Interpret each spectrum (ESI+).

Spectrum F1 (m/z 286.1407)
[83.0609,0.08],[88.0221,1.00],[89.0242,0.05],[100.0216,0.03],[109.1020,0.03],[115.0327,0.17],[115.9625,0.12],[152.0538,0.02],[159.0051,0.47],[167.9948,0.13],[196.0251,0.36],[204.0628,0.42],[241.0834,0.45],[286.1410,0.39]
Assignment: Main product ions: 241.0834 C11H17N2S2+, 204.0628 C7H14N3S2+, 159.0051 C5H7N2S2+, 115.9625 C3H2NS2+, 115.0327 C4H7N2S+, 88.0221 C3H6NS+. Ion C13H24N3S2+, likely [M+H]+ of C13H23N3S2; structure open. Eluted at 8.9 min.
Candidates for C13H23N3S2 [M+H]+, with the chance of each: CN(C)C(=S)C(=NC1CCCCC1)C(=S)N(C)C (in silico) 19%; none of these 81%

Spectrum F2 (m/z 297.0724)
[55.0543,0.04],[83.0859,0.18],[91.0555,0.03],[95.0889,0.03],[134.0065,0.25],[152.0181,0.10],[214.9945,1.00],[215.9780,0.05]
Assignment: Assigned ions: 214.9945 C7H7N2O2S2+, 152.0181 C7H6NOS+, 134.0065 C7H4NS+, 83.0859 C6H11+, 55.0543 C4H7+. Tentatively N-cyclohexyl-1,3-benzothiazole-2-sulfonamide, O=S(=O)(NC1CCCCC1)c1nc2ccccc2s1 (C13H16N2O2S2, [M+H]+). Class: Benzothiazoles. Eluted at 8.9 min.
Candidates for C13H16N2O2S2 [M+H]+, with the chance of each: N-cyclohexyl-1,3-benzothiazole-2-sulfonamide, O=S(=O)(NC1CCCCC1)c1nc2ccccc2s1 58%; none of these 42%

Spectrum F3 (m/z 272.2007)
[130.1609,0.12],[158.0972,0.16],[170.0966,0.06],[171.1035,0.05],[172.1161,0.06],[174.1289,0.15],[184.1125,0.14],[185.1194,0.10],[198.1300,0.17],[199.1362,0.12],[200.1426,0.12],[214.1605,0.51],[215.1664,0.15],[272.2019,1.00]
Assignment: Tentative composition C18H26NO+. A better scan would help confirm this. Eluted at 8.9 min.

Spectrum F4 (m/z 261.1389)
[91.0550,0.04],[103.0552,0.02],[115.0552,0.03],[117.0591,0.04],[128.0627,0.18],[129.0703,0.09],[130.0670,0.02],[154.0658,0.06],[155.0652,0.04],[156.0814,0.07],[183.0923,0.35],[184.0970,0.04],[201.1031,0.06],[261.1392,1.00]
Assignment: Main product ions: 183.0923 C12H11N2+, 129.0703 C10H9+. [M+H]+ of C18H16N2; a weak lead is 2,5-dibenzylpyrazine, c1ccc(Cc2cnc(Cc3ccccc3)cn2)cc1 or something close to it. Eluted at 9.0 min.
Candidates for C18H16N2 [M+H]+, with the chance of each: 2,5-dibenzylpyrazine, c1ccc(Cc2cnc(Cc3ccccc3)cn2)cc1 37%; 4,6-dibenzylpyrimidine, c1ccc(Cc2cc(Cc3ccccc3)ncn2)cc1 4%; none of these 59%

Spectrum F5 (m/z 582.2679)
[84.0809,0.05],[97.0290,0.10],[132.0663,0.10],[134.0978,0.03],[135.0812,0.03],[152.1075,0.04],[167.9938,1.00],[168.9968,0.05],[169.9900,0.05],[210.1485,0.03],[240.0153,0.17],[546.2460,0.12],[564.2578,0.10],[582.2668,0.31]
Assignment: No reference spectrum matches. No confident formula. Precursor loses 2 H2O to 546.2460. Fragments with one fitting formula: 132.0663 C5H10NO3+, 97.0290 C5H5O2+. Eluted at 9.1 min.

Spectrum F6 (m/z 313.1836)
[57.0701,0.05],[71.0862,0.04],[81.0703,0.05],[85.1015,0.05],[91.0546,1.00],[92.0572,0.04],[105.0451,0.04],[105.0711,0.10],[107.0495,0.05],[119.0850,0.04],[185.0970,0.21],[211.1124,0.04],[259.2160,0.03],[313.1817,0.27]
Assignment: Peaks explained: 105.0711 C8H9+, 91.0546 C7H7+. [M+H]+ of C17H28O3S; probably 4-undecylbenzenesulfonic acid, CCCCCCCCCCCc1ccc(S(=O)(=O)O)cc1 or a near isomer. Class: Benzene and substituted derivatives. Eluted at 9.2 min.
Candidates for C17H28O3S [M+H]+, with the chance of each: 4-undecylbenzenesulfonic acid, CCCCCCCCCCCc1ccc(S(=O)(=O)O)cc1 72%; none of these 28%

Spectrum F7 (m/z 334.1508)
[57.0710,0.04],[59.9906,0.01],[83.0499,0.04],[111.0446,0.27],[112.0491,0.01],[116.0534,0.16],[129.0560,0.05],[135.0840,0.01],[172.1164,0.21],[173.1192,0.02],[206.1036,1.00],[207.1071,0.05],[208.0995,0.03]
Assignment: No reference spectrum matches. Ranked ion formulas (unconfirmed): C15H28NO3S2+ 0.46. Fragments with one fitting formula: 129.0560 C6H9O3+. Eluted at 9.3 min.

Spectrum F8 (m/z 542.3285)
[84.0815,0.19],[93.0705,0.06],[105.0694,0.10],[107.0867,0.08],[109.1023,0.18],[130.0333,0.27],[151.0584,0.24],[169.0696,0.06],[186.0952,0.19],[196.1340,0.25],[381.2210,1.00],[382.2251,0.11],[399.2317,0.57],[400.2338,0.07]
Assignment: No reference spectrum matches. No confident formula. Fragments with one fitting formula: 109.1023 C8H13+, 107.0867 C8H11+, 93.0705 C7H9+, 84.0815 C5H10N+. Commonly read as 84.0815 (lysine or pipecolate immonium), though other structures fit. Eluted at 9.3 min.

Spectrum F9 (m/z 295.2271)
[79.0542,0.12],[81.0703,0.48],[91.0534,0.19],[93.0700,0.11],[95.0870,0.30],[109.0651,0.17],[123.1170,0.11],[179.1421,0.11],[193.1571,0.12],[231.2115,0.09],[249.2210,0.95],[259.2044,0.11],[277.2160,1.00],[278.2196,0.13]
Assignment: Fragment formulas: 277.2160 C18H29O2+, 249.2210 C17H29O+, 95.0870 C7H11+, 81.0703 C6H9+. Ion C18H31O3+, likely [M+H]+ of C18H30O3; structure open. Eluted at 9.3 min.

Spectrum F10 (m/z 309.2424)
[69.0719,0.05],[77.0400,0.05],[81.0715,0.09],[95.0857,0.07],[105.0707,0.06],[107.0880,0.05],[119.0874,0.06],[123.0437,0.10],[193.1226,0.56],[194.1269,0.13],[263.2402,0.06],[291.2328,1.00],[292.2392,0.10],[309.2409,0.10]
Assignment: Ion C19H33O3+, likely [M+H]+ of C19H32O3; structure open. A better scan would help confirm this. Eluted at 9.4 min.

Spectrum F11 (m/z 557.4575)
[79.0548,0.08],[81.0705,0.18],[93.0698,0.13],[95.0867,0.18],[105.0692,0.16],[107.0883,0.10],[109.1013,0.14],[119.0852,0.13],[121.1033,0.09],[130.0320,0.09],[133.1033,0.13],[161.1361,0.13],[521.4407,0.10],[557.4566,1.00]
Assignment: Fragment formulas: 95.0867 C7H11+, 81.0705 C6H9+. Tentative composition C36H61O4+. Eluted at 9.6 min.

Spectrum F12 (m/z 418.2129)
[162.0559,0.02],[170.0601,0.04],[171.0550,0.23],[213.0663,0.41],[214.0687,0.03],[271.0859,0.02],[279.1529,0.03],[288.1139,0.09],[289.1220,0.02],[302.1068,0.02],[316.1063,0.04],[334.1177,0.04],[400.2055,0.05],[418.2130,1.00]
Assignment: Assigned ions: 400.2055 C25H26N3O2+, 288.1139 C18H14N3O+, 213.0663 C12H9N2O2+. Ion C25H28N3O3+, likely [M+H]+ of C25H27N3O3; structure open. Eluted at 9.6 min.

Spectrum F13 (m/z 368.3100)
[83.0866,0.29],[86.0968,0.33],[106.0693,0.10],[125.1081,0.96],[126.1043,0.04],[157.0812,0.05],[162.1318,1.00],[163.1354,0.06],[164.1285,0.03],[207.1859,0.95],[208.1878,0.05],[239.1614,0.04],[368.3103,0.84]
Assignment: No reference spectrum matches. Ranked ion formulas (unconfirmed): C21H42N3S+ 0.75. Top candidate: [M+H]+ of C21H41N3S. Under C21H42N3S+: assigned ions: 207.1859 C13H23N2+, 162.1318 C8H20NS+, 125.1081 C7H13N2+. Eluted at 9.6 min.

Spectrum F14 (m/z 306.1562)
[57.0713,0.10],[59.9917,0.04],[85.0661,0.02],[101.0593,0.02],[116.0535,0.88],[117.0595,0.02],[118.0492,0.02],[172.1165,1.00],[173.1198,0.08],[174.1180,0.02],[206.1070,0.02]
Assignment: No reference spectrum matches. Ranked ion formulas (unconfirmed): C14H28NO2S2+ 0.75. Top candidate: [M+H]+ of C14H27NO2S2. Under C14H28NO2S2+: fragment formulas: 172.1165 C9H18NS+, 116.0535 C5H10NS+. Eluted at 9.6 min.

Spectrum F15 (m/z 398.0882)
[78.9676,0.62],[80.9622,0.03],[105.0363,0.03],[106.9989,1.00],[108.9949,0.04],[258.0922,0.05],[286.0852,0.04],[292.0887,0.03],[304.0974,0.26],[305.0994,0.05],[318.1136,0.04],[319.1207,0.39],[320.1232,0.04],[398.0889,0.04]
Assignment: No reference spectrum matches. Ranked ion formulas (unconfirmed): C21H20NO3S2+ 0.50. Top candidate: [M+H]+ of C21H19NO3S2. Under C21H20NO3S2+: fragments: 106.9989 C3H7S2+, 78.9676 CH3S2+. Eluted at 9.6 min.

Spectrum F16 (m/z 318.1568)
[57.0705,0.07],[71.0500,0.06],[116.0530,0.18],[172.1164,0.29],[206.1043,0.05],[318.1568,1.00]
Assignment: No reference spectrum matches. Ranked ion formulas (unconfirmed): C15H28NO2S2+ 0.76. Top candidate: [M+H]+ of C15H27NO2S2. Under C15H28NO2S2+: assigned ions: 172.1164 C9H18NS+, 116.0530 C5H10NS+. Eluted at 9.8 min.

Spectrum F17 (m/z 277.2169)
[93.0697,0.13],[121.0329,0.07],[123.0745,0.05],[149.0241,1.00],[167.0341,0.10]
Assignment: Tentative composition C18H29O2+. Much of the strong signal is not assigned to this ion. Eluted at 10.0 min.

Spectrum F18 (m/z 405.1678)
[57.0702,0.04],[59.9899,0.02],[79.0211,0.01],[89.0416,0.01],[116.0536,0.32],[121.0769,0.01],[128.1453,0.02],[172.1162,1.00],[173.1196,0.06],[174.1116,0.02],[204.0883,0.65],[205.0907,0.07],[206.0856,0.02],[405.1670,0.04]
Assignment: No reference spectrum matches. Ranked ion formulas (unconfirmed): C21H29N2O2S2+ 0.16; C17H29N2O7S+ 0.09. Eluted at 10.0 min.

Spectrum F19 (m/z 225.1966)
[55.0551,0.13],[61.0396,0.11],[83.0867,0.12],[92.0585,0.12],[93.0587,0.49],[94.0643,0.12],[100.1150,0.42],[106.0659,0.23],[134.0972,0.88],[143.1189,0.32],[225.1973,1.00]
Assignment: Composition C13H25N2O+; not identified further. A better scan would help confirm this. Eluted at 10.1 min.

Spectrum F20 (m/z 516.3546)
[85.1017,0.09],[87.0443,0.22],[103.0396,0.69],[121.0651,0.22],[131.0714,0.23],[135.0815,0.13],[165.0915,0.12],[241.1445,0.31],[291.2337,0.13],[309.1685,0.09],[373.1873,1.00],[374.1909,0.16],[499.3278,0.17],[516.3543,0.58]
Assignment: Assigned ions: 373.1873 C18H29O8+, 241.1445 C13H21O4+, 131.0714 C6H11O3+, 121.0651 C8H9O+, 103.0396 C4H7O3+, 87.0443 C4H7O2+. [M+NH4]+ of C27H46O8; a weak lead is CCCCCCCCCc1ccc(OCCOCCOCCOCCOCCOCC(=O)O)cc1 or something close to it. Eluted at 10.2 min.
Candidates for C27H46O8 [M+NH4]+, with the chance of each: CCCCCCCCCc1ccc(OCCOCCOCCOCCOCCOCC(=O)O)cc1 42%; CCC(C)CCC(CC)c1ccc(OCCOCCOCCOCCOCCOCC(=O)O)cc1 8%; none of these 50%

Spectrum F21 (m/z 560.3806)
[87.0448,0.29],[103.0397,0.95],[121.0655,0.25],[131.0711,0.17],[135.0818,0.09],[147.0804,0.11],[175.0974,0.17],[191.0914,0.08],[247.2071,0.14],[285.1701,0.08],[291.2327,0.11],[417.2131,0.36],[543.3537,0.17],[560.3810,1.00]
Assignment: [M+NH4]+ of C29H50O9; a weak lead is CCCCCCCCCc1ccc(OCCOCCOCCOCCOCCOCCOCC(=O)O)cc1 or something close to it. Eluted at 10.2 min.
Candidates for C29H50O9 [M+NH4]+, with the chance of each: CCCCCCCCCc1ccc(OCCOCCOCCOCCOCCOCCOCC(=O)O)cc1 36%; CCC(C)CCC(CC)c1ccc(OCCOCCOCCOCCOCCOCCOCC(=O)O)cc1 8%; none of these 56%

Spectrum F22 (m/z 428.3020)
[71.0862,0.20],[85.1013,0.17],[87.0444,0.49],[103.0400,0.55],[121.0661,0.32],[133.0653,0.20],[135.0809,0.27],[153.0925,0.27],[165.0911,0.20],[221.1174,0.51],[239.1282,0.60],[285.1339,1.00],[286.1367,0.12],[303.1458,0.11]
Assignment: Fragments: 285.1339 C14H21O6+, 239.1282 C13H19O4+, 221.1174 C13H17O3+, 103.0400 C4H7O3+. [M+NH4]+ of C23H38O6; a weak lead is 2-[2-[2-[2-(4-nonylphenoxy)ethoxy]ethoxy]ethoxy]acetic acid, CCCCCCCCCc1ccc(OCCOCCOCCOCC(=O)O)cc1 or something close to it. Eluted at 10.2 min.
Candidates for C23H38O6 [M+NH4]+, with the chance of each: 2-[2-[2-[2-(4-nonylphenoxy)ethoxy]ethoxy]ethoxy]acetic acid, CCCCCCCCCc1ccc(OCCOCCOCCOCC(=O)O)cc1 12%; CCC(C)CCC(CC)c1ccc(OCCOCCOCCOCC(=O)O)cc1 4%; none of these 84%

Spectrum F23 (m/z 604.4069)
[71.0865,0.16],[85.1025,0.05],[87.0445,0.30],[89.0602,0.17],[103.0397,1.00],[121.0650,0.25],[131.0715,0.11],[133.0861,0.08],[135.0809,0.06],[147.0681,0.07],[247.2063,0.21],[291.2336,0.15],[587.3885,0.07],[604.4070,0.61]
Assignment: Assigned ions: 103.0397 C4H7O3+, 87.0445 C4H7O2+. [M+NH4]+ of C31H54O10; a weak lead is CCCCCCCCCc1ccc(OCCOCCOCCOCCOCCOCCOCCOCC(=O)O)cc1 or something close to it. Class: Phenol ethers. Eluted at 10.2 min.
Candidates for C31H54O10 [M+NH4]+, with the chance of each: CCCCCCCCCc1ccc(OCCOCCOCCOCCOCCOCCOCCOCC(=O)O)cc1 39%; CCC(C)CCC(CC)c1ccc(OCCOCCOCCOCCOCCOCCOCCOCC(=O)O)cc1 5%; CCCCCCC(C)(C)c1ccc(OCCOCCOCCOCCOCCOCCOCCOCC(=O)O)cc1 (in silico) 3%; none of these 53%

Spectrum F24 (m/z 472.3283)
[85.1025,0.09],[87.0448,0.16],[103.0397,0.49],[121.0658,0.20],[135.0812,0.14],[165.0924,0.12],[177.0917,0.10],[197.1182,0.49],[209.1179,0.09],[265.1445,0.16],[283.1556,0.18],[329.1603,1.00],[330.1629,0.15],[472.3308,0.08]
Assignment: Fragment formulas: 329.1603 C16H25O7+, 197.1182 C11H17O3+, 121.0658 C8H9O+, 103.0397 C4H7O3+. [M+NH4]+ of C25H42O7; a weak lead is CCCCCCCCCc1ccc(OCCOCCOCCOCCOCC(=O)O)cc1 or something close to it. Eluted at 10.2 min.
Candidates for C25H42O7 [M+NH4]+, with the chance of each: CCCCCCCCCc1ccc(OCCOCCOCCOCCOCC(=O)O)cc1 21%; CCC(C)CCC(CC)c1ccc(OCCOCCOCCOCCOCC(=O)O)cc1 9%; CCCCCCC(C)(C)c1ccc(OCCOCCOCCOCCOCC(=O)O)cc1 (in silico) 5%; none of these 65%

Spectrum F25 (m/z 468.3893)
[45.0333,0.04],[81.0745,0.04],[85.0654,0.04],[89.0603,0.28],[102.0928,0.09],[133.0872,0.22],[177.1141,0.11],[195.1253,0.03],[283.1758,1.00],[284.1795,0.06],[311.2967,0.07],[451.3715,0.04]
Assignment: Ion C24H54NO7+, likely [M+NH4]+ of C24H50O7; structure open. Class: Organooxygen compounds. A better scan would help confirm this. Eluted at 10.4 min.
Candidates for C24H50O7 [M+NH4]+, with the chance of each: Hexaethylene glycol monododecyl ether, CCCCCCCCCCCCOCCOCCOCCOCCOCCOCCO 41%; CCCCCCCCCCC(C)OCCOCCOCCOCCOCCOCCO (in silico) 4%; CCCCCCCC(CCCC)OCCOCCOCCOCCOCCOCCO 3%; none of these 52%

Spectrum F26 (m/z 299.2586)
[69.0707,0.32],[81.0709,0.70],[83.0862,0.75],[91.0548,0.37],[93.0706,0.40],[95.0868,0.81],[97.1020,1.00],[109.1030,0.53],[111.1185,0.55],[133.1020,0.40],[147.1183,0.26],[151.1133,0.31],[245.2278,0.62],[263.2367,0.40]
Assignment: Ion C18H35O3+, likely [M+H]+ of C18H34O3; structure open. Eluted at 10.5 min.
Candidates for C18H34O3 [M+H]+, with the chance of each: FA 18:1+1O, CCCCCCCCC1OC1CCCCCCCC(=O)O 30%; 10-Oxooctadecanoic acid, CCCCCCCCC(=O)CCCCCCCCC(=O)O 5%; 12-Oxooctadecanoic acid, CCCCCCC(=O)CCCCCCCCCCC(=O)O 4%; none of these 61%

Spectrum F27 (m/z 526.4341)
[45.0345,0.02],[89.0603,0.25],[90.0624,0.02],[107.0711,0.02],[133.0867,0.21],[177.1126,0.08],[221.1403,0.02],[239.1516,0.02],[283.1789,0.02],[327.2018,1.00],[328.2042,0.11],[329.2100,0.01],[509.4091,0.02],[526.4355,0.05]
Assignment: Ion C27H60NO8+, likely [M+NH4]+ of C27H56O8; structure open. Class: Organooxygen compounds. Eluted at 10.7 min.

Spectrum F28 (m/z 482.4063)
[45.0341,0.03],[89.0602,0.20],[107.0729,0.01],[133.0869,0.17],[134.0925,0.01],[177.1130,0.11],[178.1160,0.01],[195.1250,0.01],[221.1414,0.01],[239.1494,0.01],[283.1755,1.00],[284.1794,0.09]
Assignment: Ion C25H56NO7+, likely [M+NH4]+ of C25H52O7; structure open. Eluted at 10.8 min.
Candidates for C25H52O7 [M+NH4]+, with the chance of each: CCCCCCCCCCCCCOCCOCCOCCOCCOCCOCCO 24%; CCCCCCCCCCCC(C)OCCOCCOCCOCCOCCOCCO (in silico) 8%; none of these 68%

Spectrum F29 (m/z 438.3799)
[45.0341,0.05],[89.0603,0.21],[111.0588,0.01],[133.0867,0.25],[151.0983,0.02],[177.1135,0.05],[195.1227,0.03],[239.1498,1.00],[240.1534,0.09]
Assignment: Ion C23H52NO6+, likely [M+NH4]+ of C23H48O6; structure open. Class: Organooxygen compounds. Eluted at 10.8 min.
Candidates for C23H48O6 [M+NH4]+, with the chance of each: 2-[2-[2-[2-(2-tridecoxyethoxy)ethoxy]ethoxy]ethoxy]ethanol, CCCCCCCCCCCCCOCCOCCOCCOCCOCCO 13%; CCCCCCCCCCCC(C)OCCOCCOCCOCCOCCO (in silico) 8%; CCCCCCCC(CCCCC)OCCOCCOCCOCCOCCO 3%; none of these 76%

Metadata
Organism or sample type: Streptomyces sp. BRA-346
Acquired on: ESI-qQTOF Impact II
Study design: Streptomyces sp. BRA-346 was cultured in A1 medium with or without chemical elicitors to induce epoxyketone peptide production. Crude ethyl acetate extracts and 50% methanol C8 fractions were compared by UPLC-MS/MS and molecular networking.
Treatment: no elicitor (control)
Medium: A1 medium
Project: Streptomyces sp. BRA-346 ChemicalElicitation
